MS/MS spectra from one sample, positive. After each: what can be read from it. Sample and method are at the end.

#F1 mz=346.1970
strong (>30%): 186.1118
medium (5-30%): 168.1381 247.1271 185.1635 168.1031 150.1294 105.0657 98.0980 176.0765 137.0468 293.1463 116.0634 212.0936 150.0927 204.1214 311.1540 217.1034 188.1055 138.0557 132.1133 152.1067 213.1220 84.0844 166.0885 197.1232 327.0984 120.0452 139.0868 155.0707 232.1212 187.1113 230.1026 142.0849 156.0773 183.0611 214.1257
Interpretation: Fragments with one fitting formula: 168.1381 C10H18NO+, 155.0707 C8H11O3+, 152.1067 C9H14NO+, 139.0868 C7H11N2O+, 132.1133 C5H14N3O+, 105.0657 C3H9N2O2+. RT 0.7 min.

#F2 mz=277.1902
strong (>30%): 233.2011 [C15H25N2+ loss of CO2] 190.1588 [C13H20N+ loss of C3H5NO2]
medium (5-30%): 175.1364 [C12H17N+•] 234.2050 191.1632 120.0794 217.1716 174.1268 [C12H16N+ loss of C4H9NO2] 232.1119 189.1477 218.1762 203.0822
weak (<5%): 160.1129 [C11H14N+ loss of C5H11NO2] 162.0572 100.0773 216.1756 188.0724 93.0695 [C7H9+ loss of C9H16N2O2] 203.1582 129.1017 250.1238 168.0868 200.1155 200.1480 221.1377 191.2103 155.0811 134.0953 109.0754 235.1190 149.0918 198.1168 149.0662 211.0873 217.0715 175.0890
Interpretation: Tentative composition C16H25N2O2+. (p = 0.84). RT 0.7 min.

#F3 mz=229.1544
strong (>30%): 116.0703 [C5H10NO2+ loss of C6H11NO]
medium (5-30%): 86.0991 120.0785 117.0775 139.0579 110.0987 97.0140 132.0788 174.0725 114.0627 193.0695 158.0801 [C7H12NO3+ loss of C4H9N] 183.0443 150.0335 108.0812 [C7H10N+ loss of C4H11NO3] 100.9364 104.0536 105.0690 [C8H9+ loss of C3H12N2O3] 202.8525 146.0669 162.0377 95.0511 82.0664 127.0848 93.0824 225.8645 131.0690
weak (<5%): 99.0254 109.0744 138.1275 [C9H16N+ loss of C2H5NO3] 84.0453 [C4H6NO+ loss of C7H15NO2] 152.0340 87.1002 193.0977 210.1298 117.0359
Interpretation: Likely formula C11H20N2O3 ([M+H]+, ion C11H21N2O3+). (p = 0.80). RT 0.8 min.

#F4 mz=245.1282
strong (>30%): 156.0805 [C11H10N+ loss of C3H7NO2] 182.0969 [C13H12N+ loss of CH5NO2] 199.1218 129.0688
medium (5-30%): 167.0713 130.0659 [C9H8N+ loss of C5H9NO2] 157.0851 158.0589 143.0728 [C10H9N+•] 170.0977 184.1135 171.0902 183.1002 154.0670 155.0716 184.0799 128.0624 200.1277
weak (<5%): 228.0945 191.1175 [C11H15N2O+ loss of C3H2O] 144.0789 180.0753 181.0857 129.1284 118.0611 165.0781 173.1029 145.0928 229.0883 188.0716 84.0815 141.0979 160.0706 164.1060 111.0534 135.0898
Interpretation: Tentative composition C14H17N2O2+. This ion alone may not settle the call. (p = 0.62). RT 0.9 min.

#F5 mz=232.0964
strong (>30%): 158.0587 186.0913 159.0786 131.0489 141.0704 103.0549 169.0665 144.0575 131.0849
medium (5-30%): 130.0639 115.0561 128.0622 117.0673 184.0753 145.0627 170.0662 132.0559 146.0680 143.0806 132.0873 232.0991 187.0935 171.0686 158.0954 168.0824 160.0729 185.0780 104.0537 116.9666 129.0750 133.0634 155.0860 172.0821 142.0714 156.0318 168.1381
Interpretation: Tentative composition C13H14NO3+. RT 1.1 min.

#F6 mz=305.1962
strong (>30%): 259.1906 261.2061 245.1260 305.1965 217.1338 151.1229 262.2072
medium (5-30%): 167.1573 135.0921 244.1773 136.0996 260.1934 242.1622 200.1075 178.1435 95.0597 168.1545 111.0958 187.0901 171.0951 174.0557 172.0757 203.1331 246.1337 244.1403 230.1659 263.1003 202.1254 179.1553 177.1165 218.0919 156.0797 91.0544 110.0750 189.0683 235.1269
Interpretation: Losses from the precursor: CO2 to 261.2061, CH2O2 to 259.1906. Fragments with one fitting formula: 151.1229 C9H15N2+, 135.0921 C8H11N2+, 91.0544 C7H7+. RT 1.2 min.

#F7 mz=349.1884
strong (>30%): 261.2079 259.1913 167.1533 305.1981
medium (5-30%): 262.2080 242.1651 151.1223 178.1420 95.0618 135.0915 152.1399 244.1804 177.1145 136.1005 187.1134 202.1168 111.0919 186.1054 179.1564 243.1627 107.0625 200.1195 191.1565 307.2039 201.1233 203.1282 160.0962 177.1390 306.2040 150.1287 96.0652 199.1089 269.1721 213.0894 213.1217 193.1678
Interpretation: Losses from the precursor: CO2 to 305.1981. Fragments with one fitting formula: 151.1223 C9H15N2+, 135.0915 C8H11N2+, 111.0919 C6H11N2+. RT 1.3 min.

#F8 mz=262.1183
strong (>30%): 188.0696 [C11H10NO2+ loss of C2H6N2O] 146.0608 [C9H8NO+ loss of C4H8N2O2] 144.0807 [C10H10N+ loss of C3H6N2O3] 159.0914 [C10H11N2+ loss of C3H5NO3]
medium (5-30%): 170.0605 [C11H8NO+ loss of C2H8N2O2] 118.0655 [C8H8N+ loss of C5H8N2O3] 132.0800 [C9H10N+ loss of C4H6N2O3] 147.0629 189.0787 [C11H11NO2+•] 142.0673 169.0705 231.1462 171.0907 [C11H11N2+ loss of C2H5NO3] 160.0802 220.1296 97.0659 158.0590 [C10H8NO+ loss of C3H8N2O2] 187.0780 145.0777 171.0656 144.0536 216.1132 [C12H14N3O+ loss of CH2O2] 115.0551 [C9H7+ loss of C4H9N3O3] 172.0698 130.0615 [C4H8N3O2+ loss of C9H8O] 185.1079 [C12H13N2+ loss of CH3NO3] 120.0767 [C3H10N3O2+ loss of C10H6O] 136.9966 143.0969 164.0744 162.0458 174.0858 244.1434 176.0676 105.0697 [C8H9+ loss of C5H7N3O3] 214.0845
Interpretation: [M+H]+ of C13H15N3O3; a weak lead is Glycyl-tryptophan, NCC(=O)NC(Cc1c[nH]c2ccccc12)C(=O)O or something close to it. Class: Carboxylic acids and derivatives. (p = 0.67). RT 1.4 min.
Possible structures for C13H15N3O3 [M+H]+ (probability): 67% Glycyl-tryptophan, NCC(=O)NC(Cc1c[nH]c2ccccc12)C(=O)O; 33% none of these

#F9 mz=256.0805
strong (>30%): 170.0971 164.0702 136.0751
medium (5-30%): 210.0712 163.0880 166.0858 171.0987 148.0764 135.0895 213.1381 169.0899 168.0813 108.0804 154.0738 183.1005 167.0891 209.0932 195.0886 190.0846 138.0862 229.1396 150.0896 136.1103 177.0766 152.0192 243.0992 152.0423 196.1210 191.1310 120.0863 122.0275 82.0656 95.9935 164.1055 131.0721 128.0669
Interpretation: Fragments with one fitting formula: 168.0813 C12H10N+, 108.0804 C7H10N+, 82.0656 C5H8N+. RT 1.5 min.

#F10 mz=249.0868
strong (>30%): 159.0917 [C10H11N2+ loss of C2H2O4] 187.0862 [C11H11N2O+ loss of CH2O3] 131.0602 [C8H7N2+ loss of C4H6O4] 185.0694 213.0667 [C12H9N2O2+ loss of 2 H2O]
medium (5-30%): 130.0629 132.0802 [C9H10N+ loss of C3H3NO4] 157.0781 142.0573 115.0543 [C9H7+ loss of C3H6N2O4] 186.0752 160.0928 104.0463 143.0660 188.0877 156.0684 [C10H8N2+•] 175.0528 157.0392 [C9H5N2O+ loss of C3H8O3] 140.0466 158.0619 118.0643 [C8H8N+ loss of C4H5NO4] 177.0666 [C9H9N2O2+ loss of C3H4O2] 205.0932 110.0926 119.0676 113.0353 [C4H5N2O2+ loss of C8H8O2]
weak (<5%): 133.0780 144.0666 207.0753 [C10H11N2O3+ loss of C2H2O] 106.0803 93.0590 244.1834 221.0882 86.0976 117.0563 161.1064 [C10H13N2+ loss of C2O4]
Interpretation: Likely formula C12H12N2O4 ([M+H]+, ion C12H13N2O4+). (p = 0.75). RT 1.6 min.
Possible structures for C12H12N2O4 [M+H]+ (probability): 10% Nc1cc(N)c(C=CC(=O)O)cc1C=CC(=O)O; 90% none of these

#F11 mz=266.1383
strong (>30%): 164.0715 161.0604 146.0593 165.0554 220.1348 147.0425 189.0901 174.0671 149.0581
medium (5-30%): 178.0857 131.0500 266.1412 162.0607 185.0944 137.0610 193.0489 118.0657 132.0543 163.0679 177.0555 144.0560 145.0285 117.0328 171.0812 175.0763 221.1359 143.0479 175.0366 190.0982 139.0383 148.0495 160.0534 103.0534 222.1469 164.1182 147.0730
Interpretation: Tentative composition C14H20NO4+. A better scan would help confirm this. RT 1.9 min.

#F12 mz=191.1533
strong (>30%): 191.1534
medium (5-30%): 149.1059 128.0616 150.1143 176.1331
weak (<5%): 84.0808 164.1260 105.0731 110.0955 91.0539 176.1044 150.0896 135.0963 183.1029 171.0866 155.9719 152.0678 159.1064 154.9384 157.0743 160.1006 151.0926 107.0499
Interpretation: Tentative composition C12H19N2+. This spectrum alone may not be enough to confirm it. RT 1.9 min.

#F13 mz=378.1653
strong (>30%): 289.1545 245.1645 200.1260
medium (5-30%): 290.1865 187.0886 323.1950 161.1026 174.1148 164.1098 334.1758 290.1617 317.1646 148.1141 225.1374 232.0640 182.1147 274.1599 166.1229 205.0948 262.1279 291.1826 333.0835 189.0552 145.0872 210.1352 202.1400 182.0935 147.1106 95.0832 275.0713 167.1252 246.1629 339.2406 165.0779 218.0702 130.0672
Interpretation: Losses from the precursor: CO2 to 334.1758. Fragments with one fitting formula: 166.1229 C10H16NO+. Ranked ion formulas (unconfirmed): C14H30NNaO7P+ (score 0.23, explains 61%). RT 2.1 min.

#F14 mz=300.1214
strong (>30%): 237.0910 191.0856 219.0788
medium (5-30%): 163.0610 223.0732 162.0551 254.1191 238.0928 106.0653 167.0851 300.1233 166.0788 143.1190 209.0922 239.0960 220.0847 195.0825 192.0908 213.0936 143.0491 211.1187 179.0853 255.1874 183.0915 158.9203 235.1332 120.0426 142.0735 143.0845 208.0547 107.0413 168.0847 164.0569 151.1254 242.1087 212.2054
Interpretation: Fragments with one fitting formula: 164.0569 C6H6N5O+, 106.0653 C7H8N+. RT 2.1 min.

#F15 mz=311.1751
strong (>30%): 224.1431 [C16H18N+ loss of C3H5NO2] 267.1857 [C18H23N2+ loss of CO2]
medium (5-30%): 225.1466 268.1876 223.1354
weak (<5%): 236.1456 196.1148 222.1287 241.1106 269.1932 237.1482 250.1580 238.1582 194.0974 180.0810 208.1143 207.1087 214.0870
Interpretation: Tentative composition C19H23N2O2+. (p = 0.62). RT 2.2 min.

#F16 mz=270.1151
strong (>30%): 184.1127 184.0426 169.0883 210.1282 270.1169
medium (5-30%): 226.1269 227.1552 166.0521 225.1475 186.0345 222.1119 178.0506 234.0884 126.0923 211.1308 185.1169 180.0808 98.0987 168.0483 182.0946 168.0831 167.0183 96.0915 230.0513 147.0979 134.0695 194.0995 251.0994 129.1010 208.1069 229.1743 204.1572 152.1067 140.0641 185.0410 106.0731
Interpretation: Losses from the precursor: CH4S to 222.1119. Fragments with one fitting formula: 152.1067 C9H14NO+. RT 2.3 min.

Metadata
Species: Mus musculus
Mass spectrometer: impact
Study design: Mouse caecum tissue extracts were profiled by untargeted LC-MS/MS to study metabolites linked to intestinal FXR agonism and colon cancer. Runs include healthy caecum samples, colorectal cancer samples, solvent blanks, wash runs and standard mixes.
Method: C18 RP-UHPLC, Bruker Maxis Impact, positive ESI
Extract: methanol-water (1:1)
Material: caecum tissue
Health: healthy
Dataset: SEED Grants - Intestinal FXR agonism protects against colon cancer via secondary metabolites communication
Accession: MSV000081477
